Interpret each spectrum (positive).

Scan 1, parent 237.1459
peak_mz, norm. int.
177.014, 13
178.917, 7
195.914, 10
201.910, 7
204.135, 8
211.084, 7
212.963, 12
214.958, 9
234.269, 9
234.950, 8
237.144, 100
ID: Best ion formula, uncertain: C12H22NaO3+. Another ion of the same compound would help confirm this. Elutes at 262 s.

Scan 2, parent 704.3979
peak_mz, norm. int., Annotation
143.117, 5, C7H15N2O+
185.093, 7, C8H13N2O3+
185.128, 4, C9H17N2O2+
199.180, 5, C11H23N2O+
205.096, 9, C11H13N2O2+
221.128, 22, C12H17N2O2+
249.120, 5, C8H17N4O5+
256.129, 6, 
306.148, 16, 
318.179, 10, 
332.162, 6, 
389.187, 5, 
391.232, 7, 
401.215, 6, 
407.192, 4, 
419.231, 10, 
478.233, 8, C22H32N5O7+
490.264, 7, 
555.293, 4, 
563.321, 5, 
573.303, 7, 
591.311, 8, C28H43N6O8+
592.315, 6, C32H42N5O6+
668.372, 7, C34H50N7O7+ loss of 2 H2O
676.399, 7, C33H54N7O8+ loss of CO
686.384, 19, C34H52N7O8+ loss of H2O
687.389, 7, 
704.400, 100, precursor
ID: Likely formula C34H53N7O9 ([M+H]+, ion C34H54N7O9+). Class: Carboxylic acids and derivatives. (p = 0.85). Elutes at 267 s.

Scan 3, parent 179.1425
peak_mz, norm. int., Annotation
79.053, 2, C6H7+
81.074, 4, 
91.054, 4, C7H7+ loss of C5H12O
94.067, 2, 
95.086, 15, C7H11+ loss of C5H8O
105.072, 2, 
109.068, 5, 
119.085, 8, C9H11+ loss of C3H8O
121.101, 2, C9H13+ loss of C3H6O
123.077, 3, 
129.066, 2, 
131.005, 1, 
131.993, 2, 
133.095, 4, 
135.119, 6, 
137.098, 2, 
150.021, 2, 
150.091, 1, 
151.151, 2, 
152.117, 2, 
161.132, 36, C12H17+ loss of H2O
162.135, 2, 
174.979, 1, 
179.143, 100, precursor
ID: The ion is C12H19O+. A better scan would help confirm this. (p = 0.98). Elutes at 261 s.

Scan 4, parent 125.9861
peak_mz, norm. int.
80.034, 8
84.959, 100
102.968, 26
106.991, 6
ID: Likely inorganic or metal-containing ion. (p = 0.80). Elutes at 257 s.

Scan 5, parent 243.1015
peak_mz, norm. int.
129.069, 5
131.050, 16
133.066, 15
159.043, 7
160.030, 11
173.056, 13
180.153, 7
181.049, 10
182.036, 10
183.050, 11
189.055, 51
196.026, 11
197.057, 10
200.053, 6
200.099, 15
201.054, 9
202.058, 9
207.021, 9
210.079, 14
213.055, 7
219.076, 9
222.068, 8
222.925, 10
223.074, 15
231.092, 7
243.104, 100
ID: The ion is C15H15O3+. Elutes at 277 s.

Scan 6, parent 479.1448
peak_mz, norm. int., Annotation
107.086, 5, C8H11+
162.139, 5, 
163.152, 4, 
190.097, 5, 
207.065, 4, C11H11O4+
249.074, 4, 
251.067, 100, C14H12NaO3+
251.124, 13, 
252.018, 5, 
252.081, 8, 
265.078, 4, 
269.078, 39, 
269.109, 8, 
269.156, 8, 
282.093, 7, 
292.097, 5, 
312.205, 4, 
321.033, 5, 
327.164, 8, 
341.082, 8, C22H13O4+
347.652, 4, 
362.347, 4, 
372.113, 5, 
383.735, 6, 
429.675, 5, 
440.209, 4, 
453.922, 5, 
477.207, 5, 
ID: Best ion formula, uncertain: C28H24NaO6+. Another ion of the same compound would help confirm this. (p = 0.66). Elutes at 253 s.

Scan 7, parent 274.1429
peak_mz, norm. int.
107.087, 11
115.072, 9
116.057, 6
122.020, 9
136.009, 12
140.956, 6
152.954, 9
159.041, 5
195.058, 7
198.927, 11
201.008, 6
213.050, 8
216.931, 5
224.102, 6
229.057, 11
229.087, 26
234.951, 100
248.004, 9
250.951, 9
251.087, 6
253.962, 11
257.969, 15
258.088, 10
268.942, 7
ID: The ion is C16H20NO3+. A better scan would help confirm this. Much of the strong signal is not assigned to this ion. Elutes at 258 s.

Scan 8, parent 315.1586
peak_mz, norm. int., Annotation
93.068, 9, 
109.102, 11, C8H13+
111.076, 13, 
124.122, 9, 
135.111, 35, 
149.059, 97, C9H9O2+
150.062, 10, 
153.128, 80, C10H17O+
163.038, 100, C9H7O3+
173.132, 10, C13H17+
175.038, 28, C10H7O3+
196.125, 10, 
202.075, 12, 
209.039, 9, 
217.012, 20, 
219.007, 11, 
227.934, 12, 
229.087, 10, C14H13O3+ loss of C5H10O
246.237, 12, 
255.118, 13, 
287.132, 13, 
292.910, 19, 
293.082, 11, 
297.147, 14, C19H21O3+ loss of H2O
306.133, 12, 
311.801, 9, 
312.088, 9, 
313.104, 11, 
ID: Likely formula C19H22O4 ([M+H]+, ion C19H23O4+). (p = 0.73). Elutes at 265 s.
Structure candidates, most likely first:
  Marmin, CC(=CCOc1ccc2ccc(=O)oc2c1)CCC(O)C(C)(C)O as [M+H-H2O]+, p=4%
  C=C(C)C(O)CCC(C)=CCOc1ccc2ccc(=O)oc2c1 as [M+H]+, p=4%
  CC12CCC(O1)C(C)(C)C2COc1ccc2ccc(=O)oc2c1 as [M+H]+, p=3%
  something else, p=89%

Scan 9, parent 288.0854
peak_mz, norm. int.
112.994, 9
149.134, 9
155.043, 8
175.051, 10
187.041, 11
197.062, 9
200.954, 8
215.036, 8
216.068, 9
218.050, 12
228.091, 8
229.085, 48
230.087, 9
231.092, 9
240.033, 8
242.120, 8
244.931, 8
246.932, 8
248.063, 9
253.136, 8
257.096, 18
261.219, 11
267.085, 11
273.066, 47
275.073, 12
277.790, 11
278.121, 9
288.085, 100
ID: Best ion formula, uncertain: C15H14NO5+. A better scan would help confirm this. Elutes at 254 s.

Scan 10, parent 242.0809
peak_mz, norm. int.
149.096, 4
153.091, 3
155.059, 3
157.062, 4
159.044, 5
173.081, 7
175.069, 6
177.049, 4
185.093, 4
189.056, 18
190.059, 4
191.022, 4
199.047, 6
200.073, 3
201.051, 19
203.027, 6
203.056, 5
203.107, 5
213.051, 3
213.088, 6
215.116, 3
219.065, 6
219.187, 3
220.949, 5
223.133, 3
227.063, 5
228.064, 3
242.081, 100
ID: The ion is C14H12NO3+. A better scan would help confirm this. Elutes at 255 s.

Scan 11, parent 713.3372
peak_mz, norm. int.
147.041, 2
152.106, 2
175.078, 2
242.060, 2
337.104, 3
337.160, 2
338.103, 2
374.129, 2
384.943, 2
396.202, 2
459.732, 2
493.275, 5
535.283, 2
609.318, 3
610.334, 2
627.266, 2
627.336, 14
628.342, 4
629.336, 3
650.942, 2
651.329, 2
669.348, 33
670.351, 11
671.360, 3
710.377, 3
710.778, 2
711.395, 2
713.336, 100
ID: Neutral losses: CO2 to 669.348, C3H2O3 to 627.336. Formula: undetermined. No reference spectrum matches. Elutes at 271 s.

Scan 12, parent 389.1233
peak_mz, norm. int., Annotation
109.068, 2, 
137.049, 2, 
149.025, 2, 
177.058, 2, 
203.030, 2, 
220.059, 2, 
231.047, 2, 
261.039, 2, C13H9O6+
263.143, 3, 
263.981, 2, 
301.908, 2, 
310.923, 2, 
318.924, 2, 
324.084, 2, 
328.251, 2, 
330.200, 2, 
336.914, 3, 
346.064, 2, 
349.140, 4, 
359.075, 40, C18H15O8+ loss of C2H6
360.080, 9, 
361.084, 2, 
362.299, 2, 
374.096, 12, 
380.813, 2, 
385.784, 2, 
387.235, 2, 
389.121, 100, precursor
ID: Likely formula C20H20O8 ([M+H]+, ion C20H21O8+). (p = 0.81). Elutes at 274 s.

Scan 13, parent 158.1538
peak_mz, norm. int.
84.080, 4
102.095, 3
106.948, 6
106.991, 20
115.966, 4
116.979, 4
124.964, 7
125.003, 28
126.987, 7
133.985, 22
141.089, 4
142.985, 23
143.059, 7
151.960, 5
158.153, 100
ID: Best ion formula, uncertain: C9H20NO+. A better scan would help confirm this. Elutes at 275 s.

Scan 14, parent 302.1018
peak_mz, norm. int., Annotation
113.062, 3, 
183.062, 3, 
194.909, 2, 
198.054, 3, C12H8NO2+
205.048, 2, C11H9O4+ loss of C5H7NO
215.075, 2, 
226.049, 7, C13H8NO3+ loss of C3H8O2
227.070, 3, C14H11O3+ loss of C2H5NO2
229.081, 3, 
241.071, 17, 
242.075, 2, 
254.936, 2, 
258.074, 8, C14H12NO4+ loss of C2H4O
259.098, 3, C15H15O4+ loss of HNCO
269.063, 9, 
269.891, 2, 
271.046, 2, 
271.098, 2, 
272.052, 6, 
276.928, 2, 
277.046, 2, 
286.061, 3, 
287.078, 28, 
288.082, 3, 
288.891, 2, 
290.079, 4, 
300.281, 4, 
302.100, 100, precursor
ID: Likely formula C16H15NO5 ([M+H]+, ion C16H16NO5+). (p = 0.85). Elutes at 263 s.
Structure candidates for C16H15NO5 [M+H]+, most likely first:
  Citpressine I, COc1cc(O)c2c(=O)c3ccc(O)c(OC)c3n(C)c2c1, p=31%
  1,6-dihydroxy-2,3-dimethoxy-10-methylacridin-9-one, COc1cc2c(c(O)c1OC)c(=O)c1ccc(O)cc1n2C, p=4%
  grandisine I, COc1cc(O)c2c(=O)c3ccc(OC)c(O)c3n(C)c2c1, p=4%
  something else, p=61%

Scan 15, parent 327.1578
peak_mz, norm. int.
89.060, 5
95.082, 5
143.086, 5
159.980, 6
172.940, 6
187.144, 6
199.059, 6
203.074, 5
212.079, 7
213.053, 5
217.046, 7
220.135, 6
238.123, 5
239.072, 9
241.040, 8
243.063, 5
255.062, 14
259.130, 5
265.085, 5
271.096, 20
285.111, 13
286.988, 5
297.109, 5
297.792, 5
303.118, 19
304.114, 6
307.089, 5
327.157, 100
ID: The ion is C20H23O4+. A better scan would help confirm this. Elutes at 254 s.

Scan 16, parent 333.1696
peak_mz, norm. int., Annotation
81.069, 6, C6H9+
83.084, 2, 
93.067, 8, 
107.084, 8, C8H11+
119.049, 5, C8H7O+
125.134, 2, 
135.092, 3, 
135.117, 39, C10H15+
136.122, 3, 
149.063, 5, 
153.087, 2, 
153.127, 59, C10H17O+
154.128, 6, 
162.931, 2, 
163.039, 100, C9H7O3+
164.044, 9, 
175.040, 5, C10H7O3+
187.036, 2, 
189.047, 2, 
201.057, 3, 
213.053, 3, 
215.075, 3, 
255.102, 2, 
256.105, 2, 
297.148, 18, C19H21O3+ loss of 2 H2O
298.150, 3, 
311.100, 2, 
315.155, 5, 
ID: Tentatively Marmin, CC(=CCOc1ccc2ccc(=O)oc2c1)CCC(O)C(C)(C)O (C19H24O5, [M+H]+). (p = 0.62). Elutes at 264 s.
Structure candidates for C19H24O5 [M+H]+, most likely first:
  Marmin, CC(=CCOc1ccc2ccc(=O)oc2c1)CCC(O)C(C)(C)O, p=62%
  something else, p=38%

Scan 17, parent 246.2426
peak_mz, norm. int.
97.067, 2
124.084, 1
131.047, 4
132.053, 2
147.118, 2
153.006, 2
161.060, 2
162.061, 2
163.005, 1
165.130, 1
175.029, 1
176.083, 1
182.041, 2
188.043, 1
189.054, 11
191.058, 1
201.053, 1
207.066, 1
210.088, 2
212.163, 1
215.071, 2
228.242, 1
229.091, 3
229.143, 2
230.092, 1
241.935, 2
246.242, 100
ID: The ion is C14H32NO2+. A better scan would help confirm this. Elutes at 253 s.

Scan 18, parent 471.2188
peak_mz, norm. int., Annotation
81.031, 2, C3H6NaO+
81.069, 2, 
84.050, 3, 
112.049, 2, 
125.022, 2, C4H6NaO3+
127.041, 2, 
158.121, 2, 
180.989, 2, 
211.074, 2, 
227.088, 12, C9H16NaO5+
228.095, 2, 
229.047, 2, 
229.083, 2, 
244.152, 2, 
245.129, 2, 
259.099, 3, 
266.106, 2, 
267.119, 7, C12H20NaO5+
271.134, 2, 
311.137, 2, 
368.105, 2, 
372.839, 3, 
413.175, 3, C18H30NaO9+ loss of C3H6O
428.134, 2, 
445.080, 3, 
462.213, 2, 
469.198, 4, 
471.218, 100, precursor
ID: Likely formula C21H36O10 ([M+Na]+, ion C21H36NaO10+). A better scan would help confirm this. (p = 0.92). Elutes at 254 s.

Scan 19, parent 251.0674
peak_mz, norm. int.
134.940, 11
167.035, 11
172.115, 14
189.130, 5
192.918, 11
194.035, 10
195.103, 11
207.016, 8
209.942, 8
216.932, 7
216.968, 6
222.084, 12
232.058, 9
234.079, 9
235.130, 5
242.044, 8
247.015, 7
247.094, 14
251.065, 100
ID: Best ion formula, uncertain: C14H12NaO3+. Another ion of the same compound would help confirm this. Elutes at 267 s.

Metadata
Sample origin: Citrus sinensis
Instrument: maXis 4G
Preparation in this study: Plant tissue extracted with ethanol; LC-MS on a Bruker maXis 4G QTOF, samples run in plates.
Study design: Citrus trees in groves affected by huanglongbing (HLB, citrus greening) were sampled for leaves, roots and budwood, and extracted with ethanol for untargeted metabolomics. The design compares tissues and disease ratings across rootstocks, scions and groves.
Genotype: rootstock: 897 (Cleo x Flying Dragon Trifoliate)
Health: Survivor
Strain: Ruby Red
Hlb disease rating: 2.5
Material: Leaf
Project: UCR citrus Valencia Citron 2D leaf mapping
Keywords: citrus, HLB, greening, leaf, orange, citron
